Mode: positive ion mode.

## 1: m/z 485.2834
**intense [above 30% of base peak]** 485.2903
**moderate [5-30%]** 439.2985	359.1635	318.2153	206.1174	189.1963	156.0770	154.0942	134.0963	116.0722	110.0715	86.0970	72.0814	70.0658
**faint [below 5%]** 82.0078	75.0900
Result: Best ion formula, uncertain: C27H38N3O5+. The selected precursor is its M+1 isotope peak. RT = 203 s

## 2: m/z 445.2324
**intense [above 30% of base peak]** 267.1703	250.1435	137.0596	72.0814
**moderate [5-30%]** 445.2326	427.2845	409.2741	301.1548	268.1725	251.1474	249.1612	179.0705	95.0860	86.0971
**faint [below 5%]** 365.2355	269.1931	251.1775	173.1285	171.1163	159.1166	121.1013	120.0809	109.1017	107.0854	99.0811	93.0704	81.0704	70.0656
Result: [M+H]+ of C24H32N2O6; best candidate, uncertain: JBIR-94, COc1cc(CCC(=O)NCCCCNC(=O)CCc2ccc(O)c(OC)c2)ccc1O. Likely class: Phenols. RT = 204 s.
Structure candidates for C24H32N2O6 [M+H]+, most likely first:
  JBIR-94, COc1cc(CCC(=O)NCCCCNC(=O)CCc2ccc(O)c(OC)c2)ccc1O (0.67)
  not listed (0.33)

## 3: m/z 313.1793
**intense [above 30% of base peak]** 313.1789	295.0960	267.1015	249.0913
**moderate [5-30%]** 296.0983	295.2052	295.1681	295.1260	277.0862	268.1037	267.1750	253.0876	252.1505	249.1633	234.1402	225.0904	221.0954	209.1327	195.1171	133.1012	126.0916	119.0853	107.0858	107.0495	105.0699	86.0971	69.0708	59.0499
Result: Precursor loses H2O to 295.1681, CH2O2 to 267.1750, CH2O2 + H2O to 249.1633. Best ion formula, uncertain: C20H25O3+. Some main peaks are unassigned, so the spectrum may be mixed. RT = 203 s

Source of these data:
Species: Rattus norvegicus
Instrument: Q Exactive
Method: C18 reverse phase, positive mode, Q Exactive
Latitude and longitude as deposited: 42.06 N, 87.67 W
Time: time point 3
Sleep: sleep deprivation
Strain: Sprague Dawley
Treatment: control diet
Extract: methanol-water methanol-water (1:1)
Material: feces
Title: ONR Primary - Stool and Plasma
